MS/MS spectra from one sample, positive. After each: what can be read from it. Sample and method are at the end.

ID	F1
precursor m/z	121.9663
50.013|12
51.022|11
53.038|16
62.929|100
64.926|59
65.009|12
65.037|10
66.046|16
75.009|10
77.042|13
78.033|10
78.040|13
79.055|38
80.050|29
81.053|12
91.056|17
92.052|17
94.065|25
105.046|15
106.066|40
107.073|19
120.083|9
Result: No formula scored well. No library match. Elutes at 1553 s.

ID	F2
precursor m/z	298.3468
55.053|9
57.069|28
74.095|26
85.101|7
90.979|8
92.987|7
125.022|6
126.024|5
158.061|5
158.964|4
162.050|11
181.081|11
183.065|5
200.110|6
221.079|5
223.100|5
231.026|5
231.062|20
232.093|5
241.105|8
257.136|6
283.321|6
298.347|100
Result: Composition C20H44N+; not identified further. Elutes at 1554 s.

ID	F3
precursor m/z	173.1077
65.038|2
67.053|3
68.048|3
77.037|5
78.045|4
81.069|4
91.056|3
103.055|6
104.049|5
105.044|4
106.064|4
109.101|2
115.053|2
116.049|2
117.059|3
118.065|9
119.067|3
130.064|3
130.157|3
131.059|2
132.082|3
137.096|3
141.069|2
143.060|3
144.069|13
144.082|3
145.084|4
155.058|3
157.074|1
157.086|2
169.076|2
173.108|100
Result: Best ion formula, uncertain: C11H13N2+. Elutes at 1557 s.

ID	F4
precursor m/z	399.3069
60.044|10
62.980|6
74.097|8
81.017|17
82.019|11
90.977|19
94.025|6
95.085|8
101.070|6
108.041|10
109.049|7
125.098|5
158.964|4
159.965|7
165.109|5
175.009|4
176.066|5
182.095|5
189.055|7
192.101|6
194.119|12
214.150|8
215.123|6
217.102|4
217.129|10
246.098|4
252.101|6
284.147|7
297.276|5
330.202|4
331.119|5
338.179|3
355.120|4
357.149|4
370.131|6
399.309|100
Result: By mass alone: 101.070 C4H9N2O+, 95.085 C7H11+, 74.097 C4H12N+, 60.044 C2H6NO+. No formula scored well. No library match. Elutes at 1552 s.

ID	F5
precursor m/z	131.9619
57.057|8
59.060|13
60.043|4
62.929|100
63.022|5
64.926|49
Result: Reads as inorganic or metal-containing ion. Estimated probability 0.80. Elutes at 1557 s.

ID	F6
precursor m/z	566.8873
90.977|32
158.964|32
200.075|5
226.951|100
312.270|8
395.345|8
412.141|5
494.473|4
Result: Reads as inorganic or metal-containing ion. Estimated probability 0.80. Elutes at 1561 s.

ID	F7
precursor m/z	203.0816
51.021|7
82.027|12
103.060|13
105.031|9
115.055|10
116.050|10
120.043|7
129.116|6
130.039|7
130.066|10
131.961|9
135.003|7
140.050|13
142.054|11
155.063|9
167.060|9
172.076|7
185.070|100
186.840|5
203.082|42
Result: Likely Vasicinone, O=c1c2ccccc2nc2n1CCC2O (C11H10N2O2, [M+H]+). Elutes at 1559 s.

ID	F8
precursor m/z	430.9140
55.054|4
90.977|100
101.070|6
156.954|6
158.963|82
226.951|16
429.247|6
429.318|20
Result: Probably not a sample metabolite as such: salt cluster ion, C6H6O12Na7+. Estimated probability 0.84. Elutes at 1546 s.

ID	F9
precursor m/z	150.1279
64.926|3
65.039|14 <C5H5+ (loss of C5H11N)>
77.039|21 <C6H5+ (loss of C4H11N)>
78.047|8 <C6H6+•>
79.053|6
81.069|6
91.052|8
92.048|6
92.063|6 <C7H8+•>
94.078|7
105.950|5
117.059|5
120.081|8 <C8H10N+ (loss of C2H6)>
121.083|5
122.097|9 <C8H12N+ (loss of C2H4)>
130.064|6
134.096|22 <C9H12N+ (loss of CH4)>
134.961|6
135.105|34
136.904|5
150.128|100 <C10H16N+ precursor>
Result: Composition C10H16N+; not identified further. Estimated probability 0.94. Elutes at 1557 s.

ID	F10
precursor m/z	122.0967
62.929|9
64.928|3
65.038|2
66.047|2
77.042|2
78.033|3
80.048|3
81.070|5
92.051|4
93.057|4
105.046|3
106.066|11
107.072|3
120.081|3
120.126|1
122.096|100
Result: Composition C8H12N+; not identified further. This scan alone may not settle the call. Elutes at 1536 s.

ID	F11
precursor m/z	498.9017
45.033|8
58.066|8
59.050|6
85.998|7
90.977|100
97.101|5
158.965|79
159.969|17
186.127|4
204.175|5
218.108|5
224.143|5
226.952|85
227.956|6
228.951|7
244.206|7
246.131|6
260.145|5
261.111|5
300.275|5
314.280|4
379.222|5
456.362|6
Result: Probably not a sample metabolite as such: salt cluster ion, C7H3O10F6Na6+. Estimated probability 0.96. Elutes at 1534 s.

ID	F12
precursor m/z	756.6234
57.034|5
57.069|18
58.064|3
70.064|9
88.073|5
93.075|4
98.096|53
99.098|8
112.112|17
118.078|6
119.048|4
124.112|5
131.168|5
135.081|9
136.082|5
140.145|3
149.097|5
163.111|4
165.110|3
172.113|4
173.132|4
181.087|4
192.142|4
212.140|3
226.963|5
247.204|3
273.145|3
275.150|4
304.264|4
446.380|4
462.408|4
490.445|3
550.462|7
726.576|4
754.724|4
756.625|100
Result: By mass alone: 173.132 C13H17+, 172.113 C12H14N+, 135.081 C9H11O+, 124.112 C8H14N+, 112.112 C7H14N+, 98.096 C6H12N+, 58.064 C3H8N+, 57.034 C3H5O+. No formula scored well. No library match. Elutes at 1545 s.

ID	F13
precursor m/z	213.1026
93.061|2
95.085|3
102.047|2
115.053|1
118.077|1
143.075|2
144.068|3
144.082|8 <C10H10N+ (loss of C3H3NO)>
145.075|2
155.062|5
168.067|1
168.084|2
169.076|26 <C11H9N2+ (loss of C2H4O)>
170.083|25
171.086|4
177.074|2
198.078|36 <C12H10N2O+•>
198.125|2
199.085|2
213.103|100 <C13H13N2O+ precursor>
Result: Likely formula C13H12N2O ([M+H]+, ion C13H13N2O+). This scan alone may not settle the call. Estimated probability 0.81. Elutes at 1536 s.
Candidates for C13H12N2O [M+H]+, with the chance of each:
  Harmine, COc1ccc2c(c1)[nH]c1c(C)nccc12, p=0.27
  6-Methoxyharman, COc1ccc2[nH]c3c(C)nccc3c2c1, p=0.14
  not listed, p=0.59

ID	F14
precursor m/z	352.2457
80.949|6
81.018|100 <CH5O4+>
90.978|9
94.026|18 <C3H5NNaO+>
108.043|7 <C4H7NNaO+>
109.049|9
123.041|5 <C5H8NaO2+>
150.090|10 <C7H13NNaO+>
165.113|24 <C7H17O4+ (loss of C11H18NNa)>
181.084|4 <C8H14NaO3+ (loss of C10H21NO)>
194.115|87 <C9H17NNaO2+ (loss of C9H18O2)>
210.113|8
Result: Likely formula C18H35NO4 ([M+Na]+, ion C18H35NNaO4+). Estimated probability 0.75. Elutes at 1564 s.
Candidates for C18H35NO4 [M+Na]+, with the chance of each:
  CCCCCCCCC1OOC(CCCCCCCC(N)=O)O1 (in silico), p=0.19
  not listed, p=0.81

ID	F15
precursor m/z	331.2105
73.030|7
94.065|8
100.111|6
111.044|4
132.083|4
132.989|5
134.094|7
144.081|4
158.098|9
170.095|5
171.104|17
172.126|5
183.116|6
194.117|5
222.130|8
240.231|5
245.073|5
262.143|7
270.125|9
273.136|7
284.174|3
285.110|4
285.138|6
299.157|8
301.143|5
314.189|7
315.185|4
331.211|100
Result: By mass alone: 111.044 C6H7O2+, 94.065 C6H8N+. No formula scored well. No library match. Elutes at 1542 s.

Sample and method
Sample origin: Pseudomonas aeruginosa
Instrument: timsTOF Pro
This injection: extract: methanol; method: reversed-phase C18 LC-MS, ESI positive, timsTOF Pro; material: bacterial cell pellet; strain: isolate F2166; medium: LB medium; time: grown to OD600 about 2
Study: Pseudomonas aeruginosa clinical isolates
Keywords: Pseudomonas aeruginosa
Accession: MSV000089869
